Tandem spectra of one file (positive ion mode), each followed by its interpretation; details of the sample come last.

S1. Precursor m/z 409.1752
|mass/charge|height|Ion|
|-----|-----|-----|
|409.174|34|C23H25N2O5+ precursor|
|392.148|38|C23H22NO5+ loss of NH3|
|293.080|100|C18H13O4+|
|279.100|12||
|267.101|12|C17H15O3+|
|266.093|8||
|252.078|10|C16H12O3+•|
|250.062|20|C16H10O3+•|
|233.059|13|C16H9O2+|
|205.065|21|C15H9O+|
|201.053|36||
|185.042|7||
|177.055|10|C10H9O3+|
|147.044|7|C9H7O2+|
|145.028|11|C9H5O2+|
|134.104|8||
|133.101|24|C10H13+|
|105.070|8|C8H9+|
|91.054|13|C7H7+|
|85.028|7|C4H5O2+|
|72.081|58|C4H10N+|
|55.054|6|C4H7+|
Call: Best ion formula, uncertain: C23H25N2O5+. Estimated probability 0.69. CE 27.5.

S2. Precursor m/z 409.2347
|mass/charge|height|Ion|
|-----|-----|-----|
|403.317|17||
|384.318|18||
|374.679|17||
|338.331|17||
|311.258|99|C19H35O3+ loss of H3PO4|
|297.243|20|C18H33O3+|
|123.116|16|C9H15+|
|113.000|29|CH6O4P+|
|109.101|24|C8H13+|
|98.984|65|H4O4P+|
|97.101|25|C7H13+|
|95.086|17|C7H11+|
|93.070|30|C7H9+|
|83.085|32|C6H11+|
|81.070|67|C6H9+|
|79.054|15|C6H7+|
|71.085|16|C5H11+|
|69.070|100|C5H9+|
|67.054|19|C5H7+|
|57.070|73|C4H9+|
|55.054|71|C4H7+|
Call: A weak lead: LPA 16:1, C19H37O7P, [M+H]+. Estimated probability 0.56. CE 27.5.

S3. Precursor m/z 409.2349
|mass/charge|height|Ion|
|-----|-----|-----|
|409.236|21|C19H38O7P+ precursor|
|340.077|10||
|311.257|22|C19H35O3+ loss of H3PO4|
|217.830|9||
|181.053|8||
|155.010|58|C3H8O5P+|
|135.116|11|C10H15+|
|121.101|18|C9H13+|
|102.883|9||
|98.984|100|H4O4P+|
|97.101|11|C7H13+|
|95.085|18|C7H11+|
|93.070|16|C7H9+|
|83.085|36|C6H11+|
|83.049|11|C5H7O+|
|81.070|43|C6H9+|
|79.054|10|C6H7+|
|69.070|48|C5H9+|
|67.054|21|C5H7+|
|65.901|8||
|57.034|16|C3H5O+|
|55.054|44|C4H7+|
Call: A weak lead: LPA 16:1, C19H37O7P, [M+H]+. Estimated probability 0.57. CE 27.5.

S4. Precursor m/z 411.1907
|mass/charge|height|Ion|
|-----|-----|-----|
|411.191|8|C23H27N2O5+ precursor|
|265.154|18|C14H21N2O3+|
|235.143|16|C13H19N2O2+ from *NCCCCNC(=O)C=Cc1ccc(O)cc1|
|218.117|4|C13H16NO2+ from *CCCCNC(=O)C=Cc1ccc(O)cc1|
|177.054|100|C10H9O3+ feruloyl acylium|
|149.060|13|C9H9O2+|
|147.044|72|C9H7O2+ coumaroyl acylium|
|145.028|93|C9H5O2+|
|119.049|21|C8H7O+ from *C=Cc1ccc(O)cc1|
|117.033|36|C8H5O+|
|92.105|3||
|91.054|8|C7H7+ benzyl/tropylium|
|89.038|9|C7H5+|
|72.081|6|C4H10N+|
Call: [M+H]+ of C23H26N2O5, probably COc1cc(C=CC(=O)NCCCCNC(=O)C=Cc2ccc(O)cc2)ccc1O. Class: Cinnamic acids and derivatives. Estimated probability 0.73. CE 27.5.
Candidates for C23H26N2O5 [M+H]+, with the chance of each: COc1cc(C=CC(=O)NCCCCNC(=O)C=Cc2ccc(O)cc2)ccc1O, p=0.73; Coumaroyl feruloylputrescine, COc1cc(C=CC(=O)N(CCCCN)C(=O)C=Cc2ccc(O)cc2)ccc1O, p=0.04; not listed, p=0.23

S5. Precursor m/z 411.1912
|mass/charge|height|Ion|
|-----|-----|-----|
|411.191|4|C23H27N2O5+ precursor|
|265.154|18|C14H21N2O3+|
|235.144|19|C13H19N2O2+ from *NCCCCNC(=O)C=Cc1ccc(O)cc1|
|218.117|5|C13H16NO2+ from *CCCCNC(=O)C=Cc1ccc(O)cc1|
|178.058|2||
|177.054|100|C10H9O3+ feruloyl acylium|
|149.060|13|C9H9O2+|
|147.044|72|C9H7O2+ coumaroyl acylium|
|145.028|95|C9H5O2+|
|135.044|3||
|134.036|2||
|119.049|23|C8H7O+ from *C=Cc1ccc(O)cc1|
|117.033|37|C8H5O+|
|91.054|10|C7H7+ benzyl/tropylium|
|89.107|8|C4H13N2+|
|89.038|11|C7H5+|
|72.081|16|C4H10N+|
Call: [M+H]+ of C23H26N2O5, probably COc1cc(C=CC(=O)NCCCCNC(=O)C=Cc2ccc(O)cc2)ccc1O. Class: Cinnamic acids and derivatives. Estimated probability 0.73. CE 27.5.
Candidates for C23H26N2O5 [M+H]+, with the chance of each: COc1cc(C=CC(=O)NCCCCNC(=O)C=Cc2ccc(O)cc2)ccc1O, p=0.73; Coumaroyl feruloylputrescine, COc1cc(C=CC(=O)N(CCCCN)C(=O)C=Cc2ccc(O)cc2)ccc1O, p=0.04; not listed, p=0.23

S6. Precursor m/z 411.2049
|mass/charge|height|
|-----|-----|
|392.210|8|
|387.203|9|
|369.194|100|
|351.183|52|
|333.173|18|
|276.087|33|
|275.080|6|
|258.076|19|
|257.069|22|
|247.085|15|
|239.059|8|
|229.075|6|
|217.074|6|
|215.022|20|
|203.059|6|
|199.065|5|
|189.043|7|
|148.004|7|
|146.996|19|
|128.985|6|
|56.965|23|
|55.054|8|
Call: Mass differences fit C2H2O to 369.194, C2H4O2 to 351.183. Small ions: 55.054 C4H7+. CE 27.5.

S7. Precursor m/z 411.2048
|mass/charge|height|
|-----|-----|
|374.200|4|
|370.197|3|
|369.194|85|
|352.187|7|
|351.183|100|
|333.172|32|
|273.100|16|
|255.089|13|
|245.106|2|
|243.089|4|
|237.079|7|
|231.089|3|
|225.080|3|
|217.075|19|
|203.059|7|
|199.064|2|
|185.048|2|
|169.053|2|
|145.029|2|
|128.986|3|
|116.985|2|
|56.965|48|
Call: Mass differences fit C2H2O to 369.194, C2H4O2 to 351.183. CE 27.5.

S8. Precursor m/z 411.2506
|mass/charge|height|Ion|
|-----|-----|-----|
|411.250|33|C19H40O7P+ precursor|
|394.323|18||
|393.320|22||
|313.273|6|C19H37O3+ loss of H3PO4|
|239.238|4||
|239.148|11||
|155.010|18|C3H8O5P+|
|133.086|22|C6H13O3+|
|107.070|4||
|98.984|23|H4O4P+|
|95.085|6|C7H11+|
|90.063|7||
|89.060|100|C4H9O2+|
|86.096|5||
|85.101|26|C6H13+|
|81.070|5|C6H9+|
|73.065|5|C4H9O+|
|71.086|51|C5H11+|
|67.054|4|C5H7+|
|58.073|5||
|57.070|74|C4H9+|
|55.054|5|C4H7+|
Call: A weak lead: LPA 16:0, C19H39O7P, [M+H]+. Estimated probability 0.56. CE 27.5.

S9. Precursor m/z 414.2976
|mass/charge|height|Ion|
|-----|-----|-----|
|414.297|100|C24H41NNaO3+ precursor|
|374.302|2||
|119.085|6|C9H11+|
|109.101|1|C8H13+|
|107.085|1|C8H11+|
|95.085|2|C7H11+|
|93.070|1|C7H9+|
|88.021|1||
|81.070|1|C6H9+|
|72.044|2|C3H6NO+|
|69.070|1|C5H9+|
|67.054|1|C5H7+|
|65.068|1||
|60.055|1||
|50.053|1||
Call: Best ion formula, uncertain: C24H41NNaO3+. Estimated probability 0.55. CE 27.5.
Candidates for C24H41NO3 [M+Na]+, with the chance of each: CC(CCC(=O)O)C1CCC2C3CCC4CC(N)CCC4(C)C3CC(O)C12C, p=0.10; CC(CCC(=O)NO)C1CCC2C3CCC4CC(O)CCC4(C)C3CCC12C, p=0.08; not listed, p=0.82

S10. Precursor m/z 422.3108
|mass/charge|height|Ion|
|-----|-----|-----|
|351.252|32|C21H35O4+ loss of H9NO3|
|277.216|18|C18H29O2+|
|269.174|88||
|229.143|46|C12H21O4+|
|177.127|18|C12H17O+|
|177.055|20|C10H9O3+|
|173.117|24|C9H17O3+|
|149.132|25|C11H17+|
|145.028|23|C9H5O2+|
|133.101|19|C10H13+|
|109.101|50|C8H13+|
|107.085|32|C8H11+|
|95.085|34|C7H11+|
|93.070|59|C7H9+|
|91.054|36|C7H7+|
|83.085|27|C6H11+|
|81.070|88|C6H9+|
|79.054|39|C6H7+|
|71.086|17|C5H11+|
|69.070|25|C5H9+|
|67.054|100|C5H7+|
|55.055|37|C4H7+|
Call: Likely the lipid MG 18:1;O3 (C21H40O7, [M+NH4]+). Estimated probability 0.71. CE 27.5.

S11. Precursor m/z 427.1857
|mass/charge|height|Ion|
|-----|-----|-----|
|427.185|32|C23H27N2O6+ precursor|
|409.174|18|C23H25N2O5+ loss of H2O|
|392.148|11|C23H22NO5+ loss of H2O + NH3|
|293.081|16|C18H13O4+|
|267.100|16|C17H15O3+|
|258.112|10|C15H16NO3+|
|229.086|100|C14H13O3+|
|216.065|12|C12H10NO3+|
|207.080|11|C15H11O+|
|197.059|13|C13H9O2+|
|196.051|15|C13H8O2+•|
|188.070|21|C11H10NO2+|
|175.075|12|C11H11O2+|
|161.059|10|C10H9O2+|
|160.076|11|C10H10NO+|
|133.065|16|C9H9O+|
|131.049|14|C9H7O+|
|107.049|15|C7H7O+|
|98.060|13|C5H8NO+|
|86.096|17|C5H12N+|
|72.081|41|C4H10N+|
|70.065|70|C4H8N+|
Call: Ion C23H27N2O6+, likely [M+H]+ of C23H26N2O6; structure open. Estimated probability 0.82. CE 27.5.

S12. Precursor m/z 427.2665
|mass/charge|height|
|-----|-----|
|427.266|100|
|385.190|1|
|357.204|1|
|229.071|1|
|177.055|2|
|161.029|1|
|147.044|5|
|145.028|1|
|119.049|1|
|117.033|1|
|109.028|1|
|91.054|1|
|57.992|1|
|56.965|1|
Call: Small ions: 117.033 C8H5O+, 109.028 C6H5O2+, 91.054 C7H7+. Possible markers: 91.054 (benzyl or tropylium). CE 27.5.

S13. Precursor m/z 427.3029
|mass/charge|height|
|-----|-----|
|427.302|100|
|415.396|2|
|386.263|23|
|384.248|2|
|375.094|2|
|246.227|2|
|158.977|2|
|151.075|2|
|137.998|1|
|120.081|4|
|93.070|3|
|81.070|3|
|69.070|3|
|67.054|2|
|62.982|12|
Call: Small ions: 120.081 C8H10N+, 93.070 C7H9+, 81.070 C6H9+, 69.070 C5H9+, 67.054 C5H7+. Possible markers: 120.081 (phenylalanine immonium). CE 27.5.

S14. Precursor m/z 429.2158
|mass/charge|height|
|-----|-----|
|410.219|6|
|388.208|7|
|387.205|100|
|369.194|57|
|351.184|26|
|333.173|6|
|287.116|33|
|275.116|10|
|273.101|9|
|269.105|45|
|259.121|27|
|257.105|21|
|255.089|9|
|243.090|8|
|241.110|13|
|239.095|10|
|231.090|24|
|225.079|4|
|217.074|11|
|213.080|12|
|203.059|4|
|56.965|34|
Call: Mass differences fit C2H2O to 387.205, C2H4O2 to 369.194. CE 27.5.

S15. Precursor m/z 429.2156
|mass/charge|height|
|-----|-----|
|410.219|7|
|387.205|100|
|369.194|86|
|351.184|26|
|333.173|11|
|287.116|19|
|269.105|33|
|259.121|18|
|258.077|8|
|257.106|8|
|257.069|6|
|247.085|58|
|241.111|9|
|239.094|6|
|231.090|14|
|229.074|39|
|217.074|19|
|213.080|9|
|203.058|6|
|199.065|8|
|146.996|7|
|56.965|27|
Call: Mass differences fit C2H2O to 387.205, C2H4O2 to 369.194. CE 27.5.

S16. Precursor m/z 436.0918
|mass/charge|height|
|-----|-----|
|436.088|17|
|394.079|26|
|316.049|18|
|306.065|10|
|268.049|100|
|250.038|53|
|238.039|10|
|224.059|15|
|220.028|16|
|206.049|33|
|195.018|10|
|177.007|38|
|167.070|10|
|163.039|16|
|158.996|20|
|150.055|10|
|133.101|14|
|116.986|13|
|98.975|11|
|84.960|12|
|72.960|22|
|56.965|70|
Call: Reads as calcium adduct ion (CaC18H22NO9+). Estimated probability 0.59. CE 27.5.

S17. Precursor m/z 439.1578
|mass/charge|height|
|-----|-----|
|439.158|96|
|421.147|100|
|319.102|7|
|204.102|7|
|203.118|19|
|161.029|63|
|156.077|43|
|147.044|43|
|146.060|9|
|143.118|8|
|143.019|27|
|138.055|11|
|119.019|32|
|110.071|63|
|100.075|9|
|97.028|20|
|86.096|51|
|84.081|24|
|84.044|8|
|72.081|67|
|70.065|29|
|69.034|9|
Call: Formula candidates: C20H22F3N4O4+, score 0.19. Mass differences fit H2O to 421.147. Small ions: 156.077 C6H10N3O2+, 143.118 C7H15N2O+, 138.055 C7H8NO2+, 110.071 C5H8N3+, 100.075 C5H10NO+, 97.028 C5H5O2+, 86.096 C5H12N+, 84.081 C5H10N+, 84.044 C4H6NO+, 72.081 C4H10N+, 70.065 C4H8N+, 69.034 C4H5O+. Possible markers: 110.071 (histidine immonium), 86.096 (leucine or isoleucine immonium), 84.081 (lysine or pipecolate immonium). CE 27.5.

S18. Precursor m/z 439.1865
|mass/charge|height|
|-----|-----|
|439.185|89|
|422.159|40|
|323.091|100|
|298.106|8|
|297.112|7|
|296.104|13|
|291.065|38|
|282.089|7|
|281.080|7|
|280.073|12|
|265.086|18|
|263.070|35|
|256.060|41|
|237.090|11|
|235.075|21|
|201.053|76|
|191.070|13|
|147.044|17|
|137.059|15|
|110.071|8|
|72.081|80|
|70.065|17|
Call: Mass differences fit NH3 to 422.159. Small ions: 110.071 C5H8N3+, 72.081 C4H10N+, 70.065 C4H8N+. Possible markers: 70.065 (proline immonium). CE 27.5.

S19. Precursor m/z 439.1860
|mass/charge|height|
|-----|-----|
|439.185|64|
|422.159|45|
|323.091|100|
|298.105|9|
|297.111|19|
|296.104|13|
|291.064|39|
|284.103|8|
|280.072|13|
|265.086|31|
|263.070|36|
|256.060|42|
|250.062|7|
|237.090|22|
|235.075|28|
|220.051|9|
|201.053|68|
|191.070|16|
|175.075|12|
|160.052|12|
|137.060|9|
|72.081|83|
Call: Formula candidates: C16H31N4O8S+, score 0.20. Mass differences fit NH3 to 422.159. Small ions: 137.060 C8H9O2+, 72.081 C4H10N+. CE 27.5.

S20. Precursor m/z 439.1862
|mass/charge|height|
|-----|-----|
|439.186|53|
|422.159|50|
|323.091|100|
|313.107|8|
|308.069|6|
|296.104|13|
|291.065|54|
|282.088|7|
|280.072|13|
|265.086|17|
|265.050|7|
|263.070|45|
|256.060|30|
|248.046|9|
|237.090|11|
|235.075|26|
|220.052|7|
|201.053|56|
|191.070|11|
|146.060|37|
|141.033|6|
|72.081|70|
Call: Mass differences fit NH3 to 422.159. Small ions: 72.081 C4H10N+. CE 27.5.

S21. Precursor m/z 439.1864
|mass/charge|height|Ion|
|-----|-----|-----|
|178.058|2||
|177.054|100|C10H9O3+|
|149.060|8|C9H9O2+|
|145.028|69|C9H5O2+|
|117.033|19|C8H5O+|
|89.038|5|C7H5+|
Call: Ion C24H27N2O6+, likely [M+H]+ of C24H26N2O6; structure open. Estimated probability 0.71. CE 27.5.
Candidates for C24H26N2O6 [M+H]+, with the chance of each: COc1cc(C=CC(=O)N2CCN(C(=O)C=Cc3ccc(O)c(OC)c3)CC2)ccc1O, p=0.12; not listed, p=0.88

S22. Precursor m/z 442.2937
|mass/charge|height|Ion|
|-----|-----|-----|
|377.147|12||
|313.273|29||
|230.966|8||
|182.081|38|C9H12NO3+|
|169.025|38||
|165.055|40|C9H9O3+|
|147.044|15|C9H7O2+|
|136.076|100|C8H10NO+|
|123.044|33|C7H7O2+|
|119.049|28|C8H7O+|
|113.000|62||
|95.085|18|C7H11+|
|93.070|10|C7H9+|
|91.054|28|C7H7+|
|85.101|10|C6H13+|
|81.070|16|C6H9+|
|79.054|11|C6H7+|
|71.086|13|C5H11+|
|69.070|10|C5H9+|
|67.054|12|C5H7+|
|57.070|23|C4H9+|
|57.034|8|C3H5O+|
Call: Ion C27H40NO4+, likely [M+H]+ of C27H39NO4; structure open. Class: Carboxylic acids and derivatives. Estimated probability 0.74. CE 27.5.

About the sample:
Source given for the study: Zea mays
Mass spectrometer: Q Exactive
Title: Reference metabolome of Zea mays, several tissues, redundant spectra removed
